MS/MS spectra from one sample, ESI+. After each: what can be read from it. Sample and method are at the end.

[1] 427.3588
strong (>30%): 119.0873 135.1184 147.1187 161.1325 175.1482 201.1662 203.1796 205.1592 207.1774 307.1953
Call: The ion is C29H47O2+. This scan alone may not settle the call. tR 6.8 min.
Fragment ions: m/z 205.1592 C14H21O+; m/z 203.1796 C15H23+; m/z 175.1482 C13H19+; m/z 161.1325 C12H17+; m/z 135.1184 C10H15+

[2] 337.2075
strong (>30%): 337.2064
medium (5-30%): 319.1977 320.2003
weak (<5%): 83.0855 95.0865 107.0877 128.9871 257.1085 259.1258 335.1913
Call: Mass differences fit H2O to 319.1977. Low-mass fragments fit 95.0865 C7H11+, 83.0855 C6H11+. No confident formula. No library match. tR 6.9 min.

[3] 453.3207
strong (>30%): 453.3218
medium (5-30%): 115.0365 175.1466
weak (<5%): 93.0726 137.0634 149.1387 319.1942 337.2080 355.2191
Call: The ion is C24H46NaO6+. This scan alone may not settle the call. tR 7.0 min.

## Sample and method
Organism: Mus musculus
Instrument: maXis
Study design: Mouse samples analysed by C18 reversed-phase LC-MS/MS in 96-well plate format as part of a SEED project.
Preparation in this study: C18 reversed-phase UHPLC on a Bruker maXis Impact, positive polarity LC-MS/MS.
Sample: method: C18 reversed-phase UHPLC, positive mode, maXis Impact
Study: SEED - select analysis files
